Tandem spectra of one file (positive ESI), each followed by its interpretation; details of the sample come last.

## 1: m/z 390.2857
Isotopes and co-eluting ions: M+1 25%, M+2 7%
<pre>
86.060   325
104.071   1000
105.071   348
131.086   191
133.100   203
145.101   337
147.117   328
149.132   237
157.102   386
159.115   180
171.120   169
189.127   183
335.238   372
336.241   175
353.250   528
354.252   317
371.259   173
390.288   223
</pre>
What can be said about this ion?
Low-mass fragments fit 157.102 C12H13+, 147.117 C11H15+, 145.101 C11H13+, 131.086 C10H11+, 105.071 C8H9+, 104.071 C4H10NO2+, 86.060 C4H8NO+. Eluted at 1.1 min.

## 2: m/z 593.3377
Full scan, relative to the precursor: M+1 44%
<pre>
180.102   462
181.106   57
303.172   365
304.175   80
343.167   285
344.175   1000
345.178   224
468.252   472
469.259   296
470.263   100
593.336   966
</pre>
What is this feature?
[M+H]+ of C33H44N4O6; best candidate, uncertain: Urobilinogen, CCC1=C(C)C(Cc2[nH]c(Cc3[nH]c(CC4NC(=O)C(C)=C4CC)c(C)c3CCC(=O)O)c(CCC(=O)O)c2C)NC1=O. Confidence 0.61. Eluted at 1.2 min.
Chance of each structure for C33H44N4O6 [M+H]+: Urobilinogen, CCC1=C(C)C(Cc2[nH]c(Cc3[nH]c(CC4NC(=O)C(C)=C4CC)c(C)c3CCC(=O)O)c(CCC(=O)O)c2C)NC1=O 61%; CCC1=C(C)C(Cc2[nH]c(Cc3[nH]c(CC4NC(=O)C(CC)=C4C)c(C)c3CCC(=O)O)c(CCC(=O)O)c2C)NC1=O 6%; not listed 33%
Peak formulas, by exact mass: 593.336 = C33H45N4O6+ (precursor); 469.259 = C28H37O6+; 343.167 = C19H23N2O4+; 303.172 = C17H23N2O3+; 180.102 = C10H14NO2+

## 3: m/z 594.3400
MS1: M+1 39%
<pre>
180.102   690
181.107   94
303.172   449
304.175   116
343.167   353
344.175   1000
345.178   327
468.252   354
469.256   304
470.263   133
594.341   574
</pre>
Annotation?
[M+H]+ of C33H44N4O6; best candidate, uncertain: Urobilinogen, CCC1=C(C)C(Cc2[nH]c(Cc3[nH]c(CC4NC(=O)C(C)=C4CC)c(C)c3CCC(=O)O)c(CCC(=O)O)c2C)NC1=O. Class: Tetrapyrroles and derivatives. The selected precursor is its M+1 isotope peak. Confidence 0.58. Eluted at 1.2 min.

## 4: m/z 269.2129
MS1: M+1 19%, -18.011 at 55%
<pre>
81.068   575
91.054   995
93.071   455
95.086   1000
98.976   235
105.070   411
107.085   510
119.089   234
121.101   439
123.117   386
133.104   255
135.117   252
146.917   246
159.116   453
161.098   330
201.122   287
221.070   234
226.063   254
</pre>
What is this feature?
Tentative composition C16H29O3+. Some main peaks are unassigned, so the spectrum may be mixed. Eluted at 1.2 min.

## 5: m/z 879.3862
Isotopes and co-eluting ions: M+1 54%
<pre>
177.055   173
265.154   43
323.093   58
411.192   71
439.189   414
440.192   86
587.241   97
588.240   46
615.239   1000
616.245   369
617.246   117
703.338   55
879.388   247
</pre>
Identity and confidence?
Ion C48H55N4O12+, likely [M+H]+ of C48H54N4O12; structure open. Confidence 0.71. Eluted at 1.3 min.
Peak formulas, by exact mass: 879.388 = C48H55N4O12+ (precursor); 411.192 = C23H27N2O5+; 265.154 = C14H21N2O3+; 177.055 = C10H9O3+

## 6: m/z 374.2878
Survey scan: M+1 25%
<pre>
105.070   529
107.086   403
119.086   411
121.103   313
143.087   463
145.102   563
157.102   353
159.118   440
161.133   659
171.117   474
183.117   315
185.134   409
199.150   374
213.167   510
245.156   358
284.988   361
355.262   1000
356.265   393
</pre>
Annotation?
Low-mass fragments fit 171.117 C13H15+, 161.133 C12H17+, 159.118 C12H15+, 157.102 C12H13+, 145.102 C11H13+, 143.087 C11H11+, 119.086 C9H11+, 107.086 C8H11+, 105.070 C8H9+. Eluted at 1.3 min.

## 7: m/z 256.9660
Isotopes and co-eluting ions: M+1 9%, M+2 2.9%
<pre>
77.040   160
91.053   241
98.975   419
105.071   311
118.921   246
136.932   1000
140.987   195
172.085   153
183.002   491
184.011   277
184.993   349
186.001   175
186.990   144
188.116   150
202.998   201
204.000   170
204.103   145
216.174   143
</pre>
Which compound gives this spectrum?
Unknown. Eluted at 1.4 min.

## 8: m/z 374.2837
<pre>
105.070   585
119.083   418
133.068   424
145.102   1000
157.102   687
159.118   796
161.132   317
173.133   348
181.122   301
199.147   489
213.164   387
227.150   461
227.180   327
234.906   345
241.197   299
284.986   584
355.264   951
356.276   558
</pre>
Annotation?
Low-mass fragments fit 173.133 C13H17+, 159.118 C12H15+, 157.102 C12H13+, 145.102 C11H13+, 105.070 C8H9+. Formula candidates: C22H36N3O2+, score 0.12. Eluted at 1.4 min.

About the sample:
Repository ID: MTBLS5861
